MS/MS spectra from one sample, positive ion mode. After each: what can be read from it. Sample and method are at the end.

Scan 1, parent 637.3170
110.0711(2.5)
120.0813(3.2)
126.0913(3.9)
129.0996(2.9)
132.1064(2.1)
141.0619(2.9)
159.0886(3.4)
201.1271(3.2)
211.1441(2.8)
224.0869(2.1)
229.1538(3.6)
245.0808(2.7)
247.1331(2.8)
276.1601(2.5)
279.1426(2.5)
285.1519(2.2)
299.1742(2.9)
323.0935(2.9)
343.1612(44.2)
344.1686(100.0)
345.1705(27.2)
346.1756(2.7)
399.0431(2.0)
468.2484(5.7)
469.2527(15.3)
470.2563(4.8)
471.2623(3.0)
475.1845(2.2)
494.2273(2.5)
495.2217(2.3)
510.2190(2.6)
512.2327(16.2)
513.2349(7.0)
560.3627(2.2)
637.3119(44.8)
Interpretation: Tentative formulas, best first: C28H49N2O14+ (score 0.20, explains 94%). RT 4.9 min.

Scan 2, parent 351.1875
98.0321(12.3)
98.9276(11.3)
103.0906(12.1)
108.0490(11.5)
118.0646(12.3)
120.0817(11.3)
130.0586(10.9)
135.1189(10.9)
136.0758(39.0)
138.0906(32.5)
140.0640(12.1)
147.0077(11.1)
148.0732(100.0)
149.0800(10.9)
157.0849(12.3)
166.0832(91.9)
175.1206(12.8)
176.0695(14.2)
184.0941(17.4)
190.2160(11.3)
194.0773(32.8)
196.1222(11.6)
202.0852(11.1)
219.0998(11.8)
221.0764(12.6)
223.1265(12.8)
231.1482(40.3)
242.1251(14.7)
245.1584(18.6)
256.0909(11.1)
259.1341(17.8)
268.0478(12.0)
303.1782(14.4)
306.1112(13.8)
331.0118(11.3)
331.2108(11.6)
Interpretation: Tentative composition C16H28N2NaO5+. (p = 0.50). RT 5.0 min.
Peaks:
- 259.1341: C16H19O3+ loss of H9N2NaO2
- 231.1482: C14H19N2O+ loss of C2H9NaO4
- 219.0998: C11H16NaO3+ loss of C5H12N2O2
- 184.0941: C7H15NNaO3+ loss of C9H13NO2
- 175.1206: C9H16N2Na+ loss of C7H12O5
- 166.0832: C7H13NNaO2+ loss of C9H15NO3
- 149.0800: C6H13O4+
- 148.0732: C7H11NNaO+
- 138.0906: C8H12NO+
- 136.0758: C8H10NO+
- 120.0817: C8H10N+
- 118.0646: C8H8N+

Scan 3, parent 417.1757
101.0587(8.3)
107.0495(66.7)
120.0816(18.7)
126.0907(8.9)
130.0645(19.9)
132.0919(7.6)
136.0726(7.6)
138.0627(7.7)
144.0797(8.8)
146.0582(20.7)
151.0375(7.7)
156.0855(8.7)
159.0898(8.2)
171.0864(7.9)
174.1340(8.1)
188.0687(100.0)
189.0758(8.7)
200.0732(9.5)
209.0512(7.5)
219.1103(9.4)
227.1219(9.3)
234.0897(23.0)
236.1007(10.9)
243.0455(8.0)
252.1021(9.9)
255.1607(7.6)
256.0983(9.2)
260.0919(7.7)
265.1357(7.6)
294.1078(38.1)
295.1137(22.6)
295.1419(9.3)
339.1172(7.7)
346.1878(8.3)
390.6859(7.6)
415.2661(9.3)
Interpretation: Tentative composition C20H25N4O6+. (p = 0.55). RT 5.0 min.
Peaks:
- 294.1078: C13H16N3O5+ loss of C7H9NO
- 260.0919: C14H14NO4+ loss of C6H11N3O2
- 256.0983: C15H14NO3+ loss of C5H11N3O3
- 255.1607: C15H19N4+ loss of C5H6O6
- 252.1021: C16H14NO2+ loss of C4H11N3O4
- 209.0512: C4H9N4O6+
- 189.0758: C8H13O5+
- 136.0726: C3H10N3O3+
- 130.0645: C9H8N+
- 126.0907: C7H12NO+
- 120.0816: C8H10N+
- 107.0495: C7H7O+

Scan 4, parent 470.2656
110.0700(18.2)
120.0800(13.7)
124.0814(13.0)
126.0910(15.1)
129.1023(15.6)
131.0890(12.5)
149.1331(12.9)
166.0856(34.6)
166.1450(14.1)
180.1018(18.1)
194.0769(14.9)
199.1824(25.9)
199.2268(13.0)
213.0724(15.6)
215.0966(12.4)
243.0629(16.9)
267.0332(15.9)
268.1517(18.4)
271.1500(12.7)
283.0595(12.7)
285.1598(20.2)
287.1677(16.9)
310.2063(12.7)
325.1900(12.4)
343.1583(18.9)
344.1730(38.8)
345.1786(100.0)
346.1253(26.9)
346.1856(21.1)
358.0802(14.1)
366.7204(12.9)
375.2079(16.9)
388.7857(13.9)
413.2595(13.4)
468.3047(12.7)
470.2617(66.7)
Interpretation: Low-mass fragments fit 149.1331 C11H17+, 120.0800 C8H10N+. RT 5.0 min.

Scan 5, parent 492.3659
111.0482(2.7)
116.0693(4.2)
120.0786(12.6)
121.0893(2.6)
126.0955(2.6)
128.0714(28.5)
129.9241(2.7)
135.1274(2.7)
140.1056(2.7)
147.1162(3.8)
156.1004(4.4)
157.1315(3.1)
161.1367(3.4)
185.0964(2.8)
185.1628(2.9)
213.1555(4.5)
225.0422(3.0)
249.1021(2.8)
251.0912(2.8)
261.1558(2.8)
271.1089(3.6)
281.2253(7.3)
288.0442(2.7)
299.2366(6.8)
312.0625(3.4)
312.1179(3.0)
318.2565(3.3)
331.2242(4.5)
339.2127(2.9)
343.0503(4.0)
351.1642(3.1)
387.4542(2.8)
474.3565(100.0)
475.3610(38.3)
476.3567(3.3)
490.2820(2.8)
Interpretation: Likely formula C29H49NO5 ([M+H]+, ion C29H50NO5+). Likely class: Steroids and steroid derivatives. (p = 0.86). RT 5.0 min.
Peaks:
- 474.3565: C29H48NO4+ loss of H2O
- 299.2366: C21H31O+ loss of C8H19NO4
- 128.0714: C6H10NO2+

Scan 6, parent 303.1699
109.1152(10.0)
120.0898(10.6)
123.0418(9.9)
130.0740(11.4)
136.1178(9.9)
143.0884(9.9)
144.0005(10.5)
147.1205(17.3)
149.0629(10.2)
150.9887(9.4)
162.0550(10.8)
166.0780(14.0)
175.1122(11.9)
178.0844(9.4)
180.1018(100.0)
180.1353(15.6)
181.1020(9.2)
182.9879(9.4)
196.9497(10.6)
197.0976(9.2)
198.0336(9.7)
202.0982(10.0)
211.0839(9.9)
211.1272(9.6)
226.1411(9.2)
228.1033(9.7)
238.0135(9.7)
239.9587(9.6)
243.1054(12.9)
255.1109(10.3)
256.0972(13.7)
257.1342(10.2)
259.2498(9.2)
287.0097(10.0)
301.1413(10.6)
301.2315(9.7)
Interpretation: Likely formula C17H22N2O3 ([M+H]+, ion C17H23N2O3+). This scan alone may not settle the call. (p = 0.78). RT 5.1 min.
Peaks:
- 228.1033: C14H14NO2+ loss of C3H9NO
- 202.0982: C13H14O2+•
- 181.1020: C14H13+ loss of C3H10N2O3
- 180.1018: C10H14NO2+ loss of C7H9NO
- 175.1122: C12H15O+ loss of C5H8N2O2
- 166.0780: C13H10+•
- 162.0550: C9H8NO2+ loss of C8H15NO

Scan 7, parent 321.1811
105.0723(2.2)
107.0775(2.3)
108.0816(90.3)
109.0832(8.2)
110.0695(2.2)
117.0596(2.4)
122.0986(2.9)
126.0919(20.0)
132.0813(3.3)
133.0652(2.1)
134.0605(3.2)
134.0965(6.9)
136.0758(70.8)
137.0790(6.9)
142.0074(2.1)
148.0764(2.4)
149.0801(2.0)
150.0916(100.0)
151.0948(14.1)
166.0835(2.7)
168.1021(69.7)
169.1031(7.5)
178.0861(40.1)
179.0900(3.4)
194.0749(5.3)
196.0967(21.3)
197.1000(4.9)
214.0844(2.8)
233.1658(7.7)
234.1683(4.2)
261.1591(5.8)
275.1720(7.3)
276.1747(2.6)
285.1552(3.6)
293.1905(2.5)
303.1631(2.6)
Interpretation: Likely formula C17H24N2O4 ([M+H]+, ion C17H25N2O4+). (p = 0.89). RT 5.1 min.
Peaks:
- 261.1591: C15H21N2O2+ loss of C2H4O2
- 233.1658: C14H21N2O+ loss of C3H4O3
- 196.0967: C10H14NO3+ loss of C7H11NO
- 178.0861: C10H12NO2+ loss of C7H13NO2
- 168.1021: C9H14NO2+ loss of C8H11NO2
- 150.0916: C9H12NO+ loss of C8H13NO3
- 136.0758: C8H10NO+ loss of C9H15NO3
- 134.0965: C9H12N+ loss of C8H13NO4
- 126.0919: C7H12NO+ loss of C10H13NO3
- 108.0816: C7H10N+

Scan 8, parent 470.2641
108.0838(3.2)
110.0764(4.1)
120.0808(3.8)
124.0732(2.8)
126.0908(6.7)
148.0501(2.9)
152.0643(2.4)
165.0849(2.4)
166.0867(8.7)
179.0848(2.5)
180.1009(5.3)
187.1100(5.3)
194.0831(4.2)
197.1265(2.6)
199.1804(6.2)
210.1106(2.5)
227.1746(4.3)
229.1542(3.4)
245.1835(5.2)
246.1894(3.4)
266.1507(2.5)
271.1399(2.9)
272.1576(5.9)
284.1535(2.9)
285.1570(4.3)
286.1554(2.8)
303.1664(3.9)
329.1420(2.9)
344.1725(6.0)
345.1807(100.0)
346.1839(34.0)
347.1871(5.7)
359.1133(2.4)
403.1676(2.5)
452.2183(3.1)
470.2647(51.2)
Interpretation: Tentative composition C26H36N3O5+. Possibly formed in the source. (p = 0.86). RT 5.1 min.
Peaks:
- 470.2647: C26H36N3O5+ (precursor)
- 345.1807: C19H25N2O4+ loss of C7H11NO
- 227.1746: C12H23N2O2+
- 199.1804: C11H23N2O+
- 166.0867: C9H12NO2+
- 126.0908: C7H12NO+

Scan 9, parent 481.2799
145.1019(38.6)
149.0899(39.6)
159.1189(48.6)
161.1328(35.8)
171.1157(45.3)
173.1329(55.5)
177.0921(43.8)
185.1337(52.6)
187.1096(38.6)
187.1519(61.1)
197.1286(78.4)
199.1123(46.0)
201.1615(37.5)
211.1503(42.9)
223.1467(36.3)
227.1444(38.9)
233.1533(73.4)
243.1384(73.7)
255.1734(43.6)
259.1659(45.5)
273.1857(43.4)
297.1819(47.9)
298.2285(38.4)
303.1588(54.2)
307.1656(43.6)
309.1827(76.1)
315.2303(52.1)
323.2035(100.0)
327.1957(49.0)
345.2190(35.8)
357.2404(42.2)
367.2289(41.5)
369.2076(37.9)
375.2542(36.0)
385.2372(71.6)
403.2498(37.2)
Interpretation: Tentative composition C26H41O8+. This scan alone may not settle the call. RT 5.4 min.

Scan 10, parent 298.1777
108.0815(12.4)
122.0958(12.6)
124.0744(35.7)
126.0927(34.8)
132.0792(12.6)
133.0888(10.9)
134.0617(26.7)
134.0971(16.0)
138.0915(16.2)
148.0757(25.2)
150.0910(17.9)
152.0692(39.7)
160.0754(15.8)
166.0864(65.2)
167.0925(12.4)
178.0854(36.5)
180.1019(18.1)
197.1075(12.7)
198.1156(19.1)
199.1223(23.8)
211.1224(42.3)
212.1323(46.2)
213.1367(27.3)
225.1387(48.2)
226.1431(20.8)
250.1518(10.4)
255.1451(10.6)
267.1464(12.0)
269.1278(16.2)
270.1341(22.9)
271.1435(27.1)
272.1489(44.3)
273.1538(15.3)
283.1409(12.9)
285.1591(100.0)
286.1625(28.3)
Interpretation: Low-mass fragments fit 138.0915 C8H12NO+, 134.0971 C9H12N+, 122.0958 C8H12N+, 108.0815 C7H10N+. RT 5.4 min.

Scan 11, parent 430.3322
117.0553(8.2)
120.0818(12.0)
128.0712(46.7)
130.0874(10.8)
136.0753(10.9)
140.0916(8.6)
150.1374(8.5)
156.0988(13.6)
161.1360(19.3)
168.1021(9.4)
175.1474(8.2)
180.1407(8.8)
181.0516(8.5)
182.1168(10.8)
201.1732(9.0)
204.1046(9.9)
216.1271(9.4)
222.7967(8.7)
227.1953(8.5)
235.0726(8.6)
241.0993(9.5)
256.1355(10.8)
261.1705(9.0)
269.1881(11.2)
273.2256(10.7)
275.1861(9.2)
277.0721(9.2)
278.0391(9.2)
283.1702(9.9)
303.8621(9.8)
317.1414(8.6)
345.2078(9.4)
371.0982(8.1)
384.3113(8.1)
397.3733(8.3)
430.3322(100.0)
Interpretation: Tentative composition C27H44NO3+. This scan alone may not settle the call. RT 5.5 min.

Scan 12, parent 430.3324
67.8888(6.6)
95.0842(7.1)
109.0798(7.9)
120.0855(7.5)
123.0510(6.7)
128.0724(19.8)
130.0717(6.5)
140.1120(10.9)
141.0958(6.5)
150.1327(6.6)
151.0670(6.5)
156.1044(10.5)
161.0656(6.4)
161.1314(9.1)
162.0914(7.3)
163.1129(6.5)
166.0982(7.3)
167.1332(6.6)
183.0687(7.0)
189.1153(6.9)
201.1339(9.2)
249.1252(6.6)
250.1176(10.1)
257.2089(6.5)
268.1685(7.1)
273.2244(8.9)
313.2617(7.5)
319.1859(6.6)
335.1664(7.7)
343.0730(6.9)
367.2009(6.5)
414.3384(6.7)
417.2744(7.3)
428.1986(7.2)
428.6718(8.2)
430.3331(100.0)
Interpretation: Tentative composition C27H44NO3+. This scan alone may not settle the call. RT 5.5 min.

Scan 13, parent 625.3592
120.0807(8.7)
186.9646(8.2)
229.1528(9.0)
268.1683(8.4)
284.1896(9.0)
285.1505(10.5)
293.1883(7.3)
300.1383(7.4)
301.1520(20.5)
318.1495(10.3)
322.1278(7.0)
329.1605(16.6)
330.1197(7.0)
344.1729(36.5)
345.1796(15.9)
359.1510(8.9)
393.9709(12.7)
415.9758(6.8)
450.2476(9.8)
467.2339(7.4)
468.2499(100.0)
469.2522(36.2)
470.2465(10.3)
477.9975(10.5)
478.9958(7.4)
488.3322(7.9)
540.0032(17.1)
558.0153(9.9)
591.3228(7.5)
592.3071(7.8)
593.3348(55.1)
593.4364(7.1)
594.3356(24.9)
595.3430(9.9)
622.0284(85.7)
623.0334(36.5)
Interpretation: Likely formula C34H48N4O7 ([M+H]+, ion C34H49N4O7+). (p = 0.89). RT 5.6 min.
Peaks:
- 593.3348: C33H45N4O6+ loss of CH4O
- 470.2465: C31H34O4+•
- 468.2499: C26H34N3O5+ loss of C8H15NO2
- 450.2476: C24H36NO7+ loss of C10H13N3
- 345.1796: C19H25N2O4+
- 344.1729: C19H24N2O4+•
- 322.1278: C16H20NO6+
- 318.1495: C21H20NO2+
- 300.1383: C21H18NO+
- 285.1505: C21H19N+•
- 120.0807: C8H10N+

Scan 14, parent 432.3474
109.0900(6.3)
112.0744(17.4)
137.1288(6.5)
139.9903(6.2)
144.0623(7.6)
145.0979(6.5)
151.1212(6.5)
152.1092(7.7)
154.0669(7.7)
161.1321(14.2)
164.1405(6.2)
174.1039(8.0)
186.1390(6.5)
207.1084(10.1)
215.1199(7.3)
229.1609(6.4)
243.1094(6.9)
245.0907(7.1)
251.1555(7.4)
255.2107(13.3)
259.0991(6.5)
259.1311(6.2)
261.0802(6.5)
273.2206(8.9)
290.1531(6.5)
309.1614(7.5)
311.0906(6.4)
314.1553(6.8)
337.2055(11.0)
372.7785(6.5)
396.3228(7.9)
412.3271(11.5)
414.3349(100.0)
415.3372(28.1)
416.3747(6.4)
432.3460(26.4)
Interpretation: Tentative composition C27H46NO3+. (p = 0.80). RT 6.0 min.
Peaks:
- 432.3460: C27H46NO3+ (precursor)
- 414.3349: C27H44NO2+ loss of H2O
- 273.2206: C19H29O+ loss of C8H17NO2
- 255.2107: C19H27+ loss of C8H19NO3
- 161.1321: C12H17+

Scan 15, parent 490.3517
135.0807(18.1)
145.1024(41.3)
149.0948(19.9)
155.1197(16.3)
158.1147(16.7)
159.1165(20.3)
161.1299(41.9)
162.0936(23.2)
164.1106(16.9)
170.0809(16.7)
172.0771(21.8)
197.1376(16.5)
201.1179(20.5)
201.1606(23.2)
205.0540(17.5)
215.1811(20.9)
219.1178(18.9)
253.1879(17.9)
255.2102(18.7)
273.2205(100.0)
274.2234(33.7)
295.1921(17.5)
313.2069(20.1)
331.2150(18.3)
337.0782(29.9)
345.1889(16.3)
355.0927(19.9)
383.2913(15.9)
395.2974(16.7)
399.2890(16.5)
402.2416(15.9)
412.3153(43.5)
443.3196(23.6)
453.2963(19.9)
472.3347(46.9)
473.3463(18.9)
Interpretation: Tentative composition C29H48NO5+. RT 6.0 min.

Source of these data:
Organism or sample type: Homo sapiens
Instrument: maXis
Study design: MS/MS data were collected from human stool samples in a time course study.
Sample: method: maXis instrument, MS/MS; material: stool
Data set: Human Stool Study from Human Stool
